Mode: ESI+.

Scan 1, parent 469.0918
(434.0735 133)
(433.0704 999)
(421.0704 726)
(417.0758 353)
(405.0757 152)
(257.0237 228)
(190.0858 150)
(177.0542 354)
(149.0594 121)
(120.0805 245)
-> Neutral losses: 2 H2O to 433.0704, CH2O2 + H2O to 405.0757. Small ions: 120.0805 C8H10N+. Possible markers: 120.0805 (phenylalanine immonium). It comes off at 4.1 min.

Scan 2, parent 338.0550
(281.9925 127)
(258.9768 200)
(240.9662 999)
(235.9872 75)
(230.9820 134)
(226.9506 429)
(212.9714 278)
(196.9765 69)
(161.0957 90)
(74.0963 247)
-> Reads as inorganic or metal-containing ion. A better scan would help confirm this. Estimated probability 0.78. It comes off at 4.1 min.

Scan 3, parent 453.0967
(435.0857 34)
(418.0786 159)
(417.0754 999) "C21H19Cl2N2O3+ (loss of 2 H2O)"
(406.0787 73)
(405.0755 474) "C20H19Cl2N2O3+ (loss of CH4O2)"
(308.1271 50) "C19H18NO3+"
(305.1276 39)
(257.0237 39)
(161.0592 174) "C10H9O2+"
(133.0645 110) "C9H9O+"
-> Tentative composition C21H23Cl2N2O5+. Estimated probability 0.51. It comes off at 4.1 min.

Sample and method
Source: Alternaria
MS platform: Q Exactive
Preparation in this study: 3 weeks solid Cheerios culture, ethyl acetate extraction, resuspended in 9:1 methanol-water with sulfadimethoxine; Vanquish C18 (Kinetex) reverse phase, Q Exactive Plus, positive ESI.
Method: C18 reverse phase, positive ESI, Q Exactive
Material: fungal culture extract
Time: 3 weeks
Extract: ethyl acetate
Data set: Chemical and Genetic Fungal Diversity
